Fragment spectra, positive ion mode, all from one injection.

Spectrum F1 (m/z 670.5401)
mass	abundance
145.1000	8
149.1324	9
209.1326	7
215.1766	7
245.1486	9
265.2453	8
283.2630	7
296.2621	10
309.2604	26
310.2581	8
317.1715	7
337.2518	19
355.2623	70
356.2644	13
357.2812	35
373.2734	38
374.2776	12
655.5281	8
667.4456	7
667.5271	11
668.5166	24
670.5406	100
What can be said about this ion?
Tentative composition C42H72NO5+. Elutes at 8.7 min.

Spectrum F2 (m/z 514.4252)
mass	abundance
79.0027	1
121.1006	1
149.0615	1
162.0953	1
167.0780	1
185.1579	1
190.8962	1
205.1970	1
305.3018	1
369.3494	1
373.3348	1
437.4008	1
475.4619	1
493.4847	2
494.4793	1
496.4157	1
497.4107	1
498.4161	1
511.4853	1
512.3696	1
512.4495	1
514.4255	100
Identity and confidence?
Tentative composition C33H56NO3+. Elutes at 9.3 min.

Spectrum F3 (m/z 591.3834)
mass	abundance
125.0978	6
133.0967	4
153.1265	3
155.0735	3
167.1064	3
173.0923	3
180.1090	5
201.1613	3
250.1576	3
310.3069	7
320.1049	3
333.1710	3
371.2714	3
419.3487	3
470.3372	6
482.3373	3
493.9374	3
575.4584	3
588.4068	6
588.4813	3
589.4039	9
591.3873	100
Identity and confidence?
Low-mass fragments fit 167.1064 C10H15O2+, 153.1265 C10H17O+, 133.0967 C5H13N2O2+. Elutes at 7.9 min.

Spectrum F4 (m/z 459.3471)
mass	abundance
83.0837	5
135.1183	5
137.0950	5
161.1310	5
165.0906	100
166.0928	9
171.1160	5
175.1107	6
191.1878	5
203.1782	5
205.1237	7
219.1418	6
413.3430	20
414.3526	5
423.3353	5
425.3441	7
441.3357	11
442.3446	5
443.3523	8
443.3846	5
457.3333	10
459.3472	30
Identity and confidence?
Ion C29H47O4+, likely [M+H]+ of C29H46O4; structure open. Likely class: Prenol lipids. Estimated probability 0.76. Elutes at 7.7 min.
Peak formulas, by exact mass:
- 459.3472: C29H47O4+ precursor
- 441.3357: C29H45O3+ (loss of H2O)
- 203.1782: C15H23+
- 175.1107: C12H15O+
- 171.1160: C13H15+
- 165.0906: C10H13O2+
- 161.1310: C12H17+
- 137.0950: C9H13O+

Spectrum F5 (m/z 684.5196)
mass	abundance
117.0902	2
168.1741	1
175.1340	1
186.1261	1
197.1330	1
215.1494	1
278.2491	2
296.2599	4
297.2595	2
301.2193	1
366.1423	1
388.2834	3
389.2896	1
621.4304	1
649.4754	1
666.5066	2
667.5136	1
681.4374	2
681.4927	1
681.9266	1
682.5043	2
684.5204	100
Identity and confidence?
Tentative composition C42H70NO6+. Elutes at 8.0 min.

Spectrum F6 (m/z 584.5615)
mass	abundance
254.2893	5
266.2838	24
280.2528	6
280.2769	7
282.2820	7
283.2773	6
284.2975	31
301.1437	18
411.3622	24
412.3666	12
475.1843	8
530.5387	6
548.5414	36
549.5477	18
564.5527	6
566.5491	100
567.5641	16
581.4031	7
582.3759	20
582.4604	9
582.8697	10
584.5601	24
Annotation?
Ion C36H74NO4+, likely [M+H]+ of C36H73NO4; structure open. Elutes at 9.0 min.

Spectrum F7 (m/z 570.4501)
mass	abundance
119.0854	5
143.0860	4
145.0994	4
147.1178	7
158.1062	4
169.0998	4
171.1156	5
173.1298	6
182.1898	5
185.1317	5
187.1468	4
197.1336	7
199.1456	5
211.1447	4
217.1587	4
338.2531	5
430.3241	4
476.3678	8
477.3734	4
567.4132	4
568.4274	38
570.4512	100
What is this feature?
Low-mass fragments fit 171.1156 C13H15+, 119.0854 C9H11+. Elutes at 8.2 min.

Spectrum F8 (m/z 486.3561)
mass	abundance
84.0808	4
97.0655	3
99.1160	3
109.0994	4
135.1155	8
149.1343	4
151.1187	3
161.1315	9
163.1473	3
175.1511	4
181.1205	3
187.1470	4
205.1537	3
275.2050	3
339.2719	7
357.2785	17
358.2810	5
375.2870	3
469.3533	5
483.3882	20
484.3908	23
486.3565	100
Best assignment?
Low-mass fragments fit 163.1473 C12H19+, 161.1315 C12H17+, 99.1160 C7H15+, 84.0808 C5H10N+. Possible markers: 84.0808 (lysine or pipecolate immonium). Elutes at 7.6 min.

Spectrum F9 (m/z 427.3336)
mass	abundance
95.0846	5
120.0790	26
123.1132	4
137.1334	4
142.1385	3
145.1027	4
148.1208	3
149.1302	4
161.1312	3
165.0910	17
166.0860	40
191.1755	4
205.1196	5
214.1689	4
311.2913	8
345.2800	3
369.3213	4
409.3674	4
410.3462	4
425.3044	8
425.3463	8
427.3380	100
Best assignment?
Low-mass fragments fit 166.0860 C9H12NO2+, 95.0846 C7H11+. Elutes at 7.6 min.

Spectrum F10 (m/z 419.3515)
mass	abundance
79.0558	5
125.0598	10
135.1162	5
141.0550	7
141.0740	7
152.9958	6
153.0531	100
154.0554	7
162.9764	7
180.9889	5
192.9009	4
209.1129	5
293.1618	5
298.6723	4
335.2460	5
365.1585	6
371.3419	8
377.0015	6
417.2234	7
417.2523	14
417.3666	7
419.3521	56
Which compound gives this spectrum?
Ion C27H47O3+, likely [M+H]+ of C27H46O3; structure open. A better scan would help confirm this. Estimated probability 0.85. Elutes at 9.0 min.
Peak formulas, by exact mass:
- 419.3521: C27H47O3+ precursor
- 153.0531: C8H9O3+
- 141.0550: C7H9O3+
- 135.1162: C10H15+
- 125.0598: C7H9O2+
Ranked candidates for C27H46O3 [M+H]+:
- CCCCCCCCCCCCCCCCCCCCC1=CC(=O)C=C(OC)C1=O (in silico) (0.07)
- COc1c(O)cc(O)cc1CCC(C)CCCC(C)CCCC(C)CCC=C(C)C (0.03)
- other (0.90)

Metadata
Organism: Homo sapiens
MS platform: maXis
Preparation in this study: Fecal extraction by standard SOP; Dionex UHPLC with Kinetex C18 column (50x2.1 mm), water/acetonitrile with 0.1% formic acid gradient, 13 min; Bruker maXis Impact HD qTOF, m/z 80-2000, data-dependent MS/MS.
Sample metadata: material: feces
Project: Danone fermentation study
MassIVE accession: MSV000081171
